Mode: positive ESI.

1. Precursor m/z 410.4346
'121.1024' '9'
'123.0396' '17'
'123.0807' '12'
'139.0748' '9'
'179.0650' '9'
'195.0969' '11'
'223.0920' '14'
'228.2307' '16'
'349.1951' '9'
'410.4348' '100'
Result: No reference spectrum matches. No confident formula. Small ions: 123.0807 C8H11O+. It comes off at 627 s.

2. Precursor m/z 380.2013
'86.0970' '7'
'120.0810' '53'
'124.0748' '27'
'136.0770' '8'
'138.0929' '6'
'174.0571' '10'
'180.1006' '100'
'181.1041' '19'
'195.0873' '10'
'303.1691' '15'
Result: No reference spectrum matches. No confident formula. Small ions: 120.0810 C8H10N+, 86.0970 C5H12N+. It comes off at 215 s.

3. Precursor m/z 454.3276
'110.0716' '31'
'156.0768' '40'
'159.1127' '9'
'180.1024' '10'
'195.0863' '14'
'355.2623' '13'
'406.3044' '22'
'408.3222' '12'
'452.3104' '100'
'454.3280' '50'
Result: Best ion formula, uncertain: C27H45NNaO3+. Another ion of the same compound would help confirm this. It comes off at 275 s.

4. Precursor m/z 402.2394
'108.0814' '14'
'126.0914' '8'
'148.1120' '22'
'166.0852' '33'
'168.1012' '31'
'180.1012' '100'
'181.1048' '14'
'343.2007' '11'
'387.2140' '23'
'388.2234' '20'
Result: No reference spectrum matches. No confident formula. Small ions: 148.1120 C10H14N+, 126.0914 C7H12NO+. It comes off at 289 s.

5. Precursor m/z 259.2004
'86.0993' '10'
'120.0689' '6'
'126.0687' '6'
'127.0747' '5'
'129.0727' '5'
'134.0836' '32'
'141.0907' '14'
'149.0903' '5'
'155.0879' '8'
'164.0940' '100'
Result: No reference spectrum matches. Tentative formulas, best first: C13H27N2O3+, score 0.09. Small ions: 141.0907 C8H13O2+. It comes off at 210 s.

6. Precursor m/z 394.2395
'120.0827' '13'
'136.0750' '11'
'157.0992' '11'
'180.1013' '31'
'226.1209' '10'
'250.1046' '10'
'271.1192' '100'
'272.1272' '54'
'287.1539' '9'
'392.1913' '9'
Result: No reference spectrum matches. No confident formula. It comes off at 213 s.

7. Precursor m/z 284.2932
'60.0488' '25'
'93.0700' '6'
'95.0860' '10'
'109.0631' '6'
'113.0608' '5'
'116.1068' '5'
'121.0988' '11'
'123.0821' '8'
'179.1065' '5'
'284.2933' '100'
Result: Best ion formula, uncertain: C18H38NO+. It comes off at 499 s.

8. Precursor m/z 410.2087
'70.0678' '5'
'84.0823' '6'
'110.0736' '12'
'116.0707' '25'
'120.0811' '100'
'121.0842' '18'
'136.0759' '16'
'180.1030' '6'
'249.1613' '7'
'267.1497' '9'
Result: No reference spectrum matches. No confident formula. Small ions: 136.0759 C8H10NO+, 120.0811 C8H10N+, 116.0707 C5H10NO2+. It comes off at 203 s.

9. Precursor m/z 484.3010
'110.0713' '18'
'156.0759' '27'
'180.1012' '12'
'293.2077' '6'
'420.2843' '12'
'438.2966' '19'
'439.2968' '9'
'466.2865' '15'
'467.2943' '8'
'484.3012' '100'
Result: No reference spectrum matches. Tentative formulas, best first: C24H42N3O7+, score 0.39. Neutral losses: CH2O2 to 438.2966, CH2O2 + H2O to 420.2843. Small ions: 156.0759 C6H10N3O2+. It comes off at 229 s.

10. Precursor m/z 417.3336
'133.1013' '35' C10H13+
'145.1023' '49'
'147.1169' '41' C11H15+
'149.1320' '33' C11H17+
'159.1163' '42' C12H15+
'213.1630' '38' C16H21+
'255.2099' '43' C19H27+
'381.3146' '40' C27H41O+
'397.3101' '100'
'398.3121' '32'
Result: Ion formula C27H45O3+; adduct and structure open. It comes off at 323 s.
Possible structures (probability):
  5alpha-Cholest-25-ene-3alpha,7alpha,12alpha,26-tetrol, CC(=CO)CCCC(C)C1CCC2C3C(O)CC4CC(O)CCC4(C)C3CC(O)C12C as [M+H-H2O]+ (6%)
  3beta,12alpha-Dihydroxy-5beta-cholestan-26-oic acid, CC(CCCC(C)C1CCC2C3CCC4CC(O)CCC4(C)C3CC(O)C12C)C(=O)O as [M+H-H2O]+ (5%)
  3beta,7beta-Dihydroxy-5beta-cholestan-26-oic acid, CC(CCCC(C)C1CCC2C3C(O)CC4CC(O)CCC4(C)C3CCC12C)C(=O)O as [M+H-H2O]+ (4%)
  Secalciferol, C=C1CCC(O)CC1=CC=C1CCCC2(C)C1CCC2C(C)CCC(O)C(C)(C)O as [M+H]+ (3%)
  none of these (82%)

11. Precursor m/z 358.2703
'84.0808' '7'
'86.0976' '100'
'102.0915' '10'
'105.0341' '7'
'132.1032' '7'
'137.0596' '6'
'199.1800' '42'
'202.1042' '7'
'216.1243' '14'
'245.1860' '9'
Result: Ion formula C18H36N3O4+; adduct and structure open. This scan alone may not settle the call. It comes off at 209 s.

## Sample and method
Species: Homo sapiens
Instrument: maXis
Preparation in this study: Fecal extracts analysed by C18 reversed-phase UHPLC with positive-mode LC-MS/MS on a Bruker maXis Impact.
Time: baseline
Method: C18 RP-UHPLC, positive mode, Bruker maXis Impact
Treatment: baseline before ketone supplementation
Material: feces
Data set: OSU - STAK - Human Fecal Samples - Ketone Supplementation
Keywords: fecal, ketone, human
